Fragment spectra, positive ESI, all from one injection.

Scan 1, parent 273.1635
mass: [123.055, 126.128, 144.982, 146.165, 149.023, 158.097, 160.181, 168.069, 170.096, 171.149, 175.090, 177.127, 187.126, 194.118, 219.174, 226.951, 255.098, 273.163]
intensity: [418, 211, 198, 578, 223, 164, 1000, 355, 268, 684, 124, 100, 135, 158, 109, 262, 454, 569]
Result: Low-mass fragments fit 171.149 C9H19N2O+, 126.128 C8H16N+. Formula: undetermined. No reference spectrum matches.

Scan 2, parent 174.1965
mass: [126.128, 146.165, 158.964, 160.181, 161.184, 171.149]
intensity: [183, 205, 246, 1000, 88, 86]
annotation: [null, "C7H20N3+ (loss of C2H4)", null, "C8H22N3+ (loss of CH2)", null, null]
Result: Best ion formula, uncertain: C9H24N3+.

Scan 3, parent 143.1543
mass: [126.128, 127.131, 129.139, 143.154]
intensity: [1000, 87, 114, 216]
annotation: ["C8H16N+ (loss of NH3)", null, "C7H17N2+ (loss of CH2)", "C8H19N2+ precursor"]
Result: C8H19N2+; most likely C8H18N2 as [M+H]+. No structure assigned.

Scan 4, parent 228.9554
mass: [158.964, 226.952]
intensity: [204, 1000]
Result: Reads as inorganic or metal-containing ion.

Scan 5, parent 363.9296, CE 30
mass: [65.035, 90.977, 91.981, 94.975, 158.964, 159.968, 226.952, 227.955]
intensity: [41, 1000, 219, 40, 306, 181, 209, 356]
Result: Reads as inorganic or metal-containing ion.

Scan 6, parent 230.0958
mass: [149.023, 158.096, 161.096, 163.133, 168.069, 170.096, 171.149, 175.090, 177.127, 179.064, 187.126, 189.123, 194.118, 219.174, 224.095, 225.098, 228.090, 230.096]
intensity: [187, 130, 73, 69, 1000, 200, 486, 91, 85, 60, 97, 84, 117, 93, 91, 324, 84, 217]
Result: Ion formula C9H16N3O2S+; adduct and structure open. This scan alone may not settle the call. Some main peaks are unassigned, so the spectrum may be mixed.

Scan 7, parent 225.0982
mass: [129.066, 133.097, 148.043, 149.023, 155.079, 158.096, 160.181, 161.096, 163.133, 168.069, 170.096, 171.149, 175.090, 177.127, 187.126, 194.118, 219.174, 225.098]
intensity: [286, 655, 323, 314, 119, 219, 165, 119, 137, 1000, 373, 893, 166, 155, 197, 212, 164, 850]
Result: Ion formula C9H13N4O3+; adduct and structure open. This scan alone may not settle the call. Some main peaks are unassigned, so the spectrum may be mixed.

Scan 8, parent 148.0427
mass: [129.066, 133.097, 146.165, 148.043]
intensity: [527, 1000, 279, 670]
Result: Ion formula C5H10NO2S+; adduct and structure open. This scan alone may not settle the call. Some main peaks are unassigned, so the spectrum may be mixed.

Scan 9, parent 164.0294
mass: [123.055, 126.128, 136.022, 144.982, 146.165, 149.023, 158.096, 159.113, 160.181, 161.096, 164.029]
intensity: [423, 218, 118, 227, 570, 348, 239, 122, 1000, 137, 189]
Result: Formula: undetermined. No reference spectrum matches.

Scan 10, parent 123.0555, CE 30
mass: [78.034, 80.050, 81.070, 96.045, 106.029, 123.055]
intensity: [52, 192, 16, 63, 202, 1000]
annotation: ["C5H4N+ (loss of CH3NO)", "C5H6N+ (loss of HNCO)", null, "C5H6NO+ (loss of HCN)", "C6H4NO+ (loss of NH3)", "C6H7N2O+ precursor"]
Result: [M+H]+ of C6H6N2O, probably Nicotinamide, NC(=O)c1cccnc1. Class: Pyridines and derivatives.
Ranked candidates for C6H6N2O [M+H]+: Nicotinamide, NC(=O)c1cccnc1 (76%); 4H-pyridine-4-carboxamide, NC(=O)C1C=C=NC=C1 (13%); 5-methanimidoyl-1H-pyridin-2-one, N=Cc1ccc(=O)[nH]c1 (4%); none of these (7%)

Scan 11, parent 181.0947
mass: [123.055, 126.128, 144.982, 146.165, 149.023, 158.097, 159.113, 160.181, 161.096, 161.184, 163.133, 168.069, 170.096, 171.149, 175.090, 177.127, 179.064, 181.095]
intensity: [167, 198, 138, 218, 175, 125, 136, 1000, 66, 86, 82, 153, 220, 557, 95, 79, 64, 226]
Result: Low-mass fragments fit 123.055 C6H7N2O+. Formula: undetermined. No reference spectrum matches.

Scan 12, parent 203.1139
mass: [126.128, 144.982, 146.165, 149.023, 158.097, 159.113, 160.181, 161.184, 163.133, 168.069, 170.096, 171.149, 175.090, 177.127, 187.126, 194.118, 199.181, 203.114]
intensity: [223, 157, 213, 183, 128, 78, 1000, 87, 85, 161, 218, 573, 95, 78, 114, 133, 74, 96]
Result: Ion formula C7H15N4O3+; adduct and structure open. This scan alone may not settle the call. Some main peaks are unassigned, so the spectrum may be mixed.

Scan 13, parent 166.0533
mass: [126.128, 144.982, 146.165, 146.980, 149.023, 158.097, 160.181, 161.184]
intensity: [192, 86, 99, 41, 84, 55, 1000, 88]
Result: Ion formula C5H12NO3S+; adduct and structure open. This scan alone may not settle the call. Some main peaks are unassigned, so the spectrum may be mixed.

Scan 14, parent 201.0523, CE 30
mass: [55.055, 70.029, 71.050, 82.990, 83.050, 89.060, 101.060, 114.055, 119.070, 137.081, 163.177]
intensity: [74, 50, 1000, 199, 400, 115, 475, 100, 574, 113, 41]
annotation: ["C4H7+", null, "C4H7O+", "H4O3P+", "C5H7O+", "C4H9O2+", "C5H9O2+ (loss of H5O4P)", null, "C5H11O3+ (piece *CC(CO)(CO)CO)", null, null]
Result: [M+H]+ of C5H13O6P, probably OCC(CO)(CO)COP(O)O.
Ranked candidates for C5H13O6P [M+H]+: OCC(CO)(CO)COP(O)O (72%); none of these (28%)

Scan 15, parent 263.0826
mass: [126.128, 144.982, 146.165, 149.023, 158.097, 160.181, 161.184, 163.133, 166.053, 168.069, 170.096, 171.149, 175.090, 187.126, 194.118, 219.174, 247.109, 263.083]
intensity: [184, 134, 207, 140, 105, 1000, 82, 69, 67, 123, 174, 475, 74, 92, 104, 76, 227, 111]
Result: Formula: undetermined. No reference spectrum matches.

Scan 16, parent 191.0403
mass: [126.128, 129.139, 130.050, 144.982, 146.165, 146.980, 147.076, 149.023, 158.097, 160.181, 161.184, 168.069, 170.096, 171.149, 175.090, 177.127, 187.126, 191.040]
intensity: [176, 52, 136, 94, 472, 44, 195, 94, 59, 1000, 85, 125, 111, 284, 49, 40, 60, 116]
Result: Formula: undetermined. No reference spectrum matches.

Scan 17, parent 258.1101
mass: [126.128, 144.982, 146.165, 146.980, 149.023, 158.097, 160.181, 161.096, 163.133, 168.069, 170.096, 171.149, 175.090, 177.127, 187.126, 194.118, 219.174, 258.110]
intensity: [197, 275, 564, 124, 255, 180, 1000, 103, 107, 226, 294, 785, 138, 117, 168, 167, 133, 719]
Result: Ion formula C8H21NO6P+; adduct and structure open. This scan alone may not settle the call. Some main peaks are unassigned, so the spectrum may be mixed.

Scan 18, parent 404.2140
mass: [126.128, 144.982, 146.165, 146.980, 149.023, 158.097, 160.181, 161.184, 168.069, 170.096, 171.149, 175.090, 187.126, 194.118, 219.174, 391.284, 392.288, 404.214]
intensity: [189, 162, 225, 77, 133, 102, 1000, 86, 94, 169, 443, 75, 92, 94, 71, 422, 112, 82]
annotation: ["C8H16N+", null, "C7H20N3+", null, "C8H5O3+", "C11H12N+", "C8H22N3+", null, null, "C12H12N+", "C9H19N2O+", null, null, "C11H16NO2+", null, null, null, "C16H30N5O7+ precursor"]
Result: C16H30N5O7+; most likely C16H29N5O7 as [M+H]+. No structure assigned. This scan alone may not settle the call.
Ranked candidates for C16H29N5O7 [M+H]+: CC(NC(=O)C(NC(=O)C(N)C(C)C)C(C)O)C(=O)NC(CC(N)=O)C(=O)O (in silico) (14%); none of these (86%)

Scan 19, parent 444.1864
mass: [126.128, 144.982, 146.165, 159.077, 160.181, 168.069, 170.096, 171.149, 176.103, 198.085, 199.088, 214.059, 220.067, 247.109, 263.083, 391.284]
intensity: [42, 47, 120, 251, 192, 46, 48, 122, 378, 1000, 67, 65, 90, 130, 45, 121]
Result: Low-mass fragments fit 171.149 C9H19N2O+, 160.181 C8H22N3+, 159.077 C6H11N2O3+, 146.165 C7H20N3+. Formula: undetermined. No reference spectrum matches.

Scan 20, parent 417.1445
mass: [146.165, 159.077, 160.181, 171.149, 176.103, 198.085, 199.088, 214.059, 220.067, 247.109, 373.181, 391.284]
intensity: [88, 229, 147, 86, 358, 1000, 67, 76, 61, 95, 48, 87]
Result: Low-mass fragments fit 171.149 C9H19N2O+, 160.181 C8H22N3+, 159.077 C6H11N2O3+, 146.165 C7H20N3+. Formula: undetermined. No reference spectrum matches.

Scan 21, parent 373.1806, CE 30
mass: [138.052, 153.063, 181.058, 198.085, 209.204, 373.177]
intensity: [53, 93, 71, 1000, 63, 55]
annotation: ["C5H9NNaO2+", "C5H10N2NaO2+", null, null, null, "C12H26N6NaO6+ precursor"]
Result: [2M+Na]+ of C6H13N3O3, probably Citrulline, NC(=O)NCCCC(N)C(=O)O. This ion alone may not settle the call.

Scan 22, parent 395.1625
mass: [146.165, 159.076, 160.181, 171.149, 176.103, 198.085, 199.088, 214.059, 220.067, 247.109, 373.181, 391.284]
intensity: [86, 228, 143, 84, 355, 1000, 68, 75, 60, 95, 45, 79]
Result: The ion at 198.085 would be the monomer if this is a proton-bound dimer. Low-mass fragments fit 171.149 C9H19N2O+, 160.181 C8H22N3+, 159.076 C6H11N2O3+, 146.165 C7H20N3+. Formula: undetermined. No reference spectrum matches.

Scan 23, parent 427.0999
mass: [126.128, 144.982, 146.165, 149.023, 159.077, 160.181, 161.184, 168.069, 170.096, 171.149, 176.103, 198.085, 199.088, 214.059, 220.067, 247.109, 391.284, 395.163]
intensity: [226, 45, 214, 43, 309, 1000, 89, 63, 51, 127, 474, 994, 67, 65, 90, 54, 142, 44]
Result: Low-mass fragments fit 171.149 C9H19N2O+, 170.096 C12H12N+, 160.181 C8H22N3+, 159.077 C6H11N2O3+, 146.165 C7H20N3+, 126.128 C8H16N+. Formula: undetermined. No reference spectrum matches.

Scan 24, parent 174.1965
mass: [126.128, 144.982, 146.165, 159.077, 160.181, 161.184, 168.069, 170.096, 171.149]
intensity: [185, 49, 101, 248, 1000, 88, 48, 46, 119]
annotation: [null, null, "C7H20N3+ (loss of C2H4)", null, "C8H22N3+ (loss of CH2)", null, null, null, null]
Result: Best ion formula, uncertain: C9H24N3+.

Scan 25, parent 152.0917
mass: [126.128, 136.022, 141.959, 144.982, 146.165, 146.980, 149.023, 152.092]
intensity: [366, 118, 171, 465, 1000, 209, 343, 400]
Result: Ion formula C5H14NO4+; adduct and structure open. This scan alone may not settle the call. Some main peaks are unassigned, so the spectrum may be mixed.
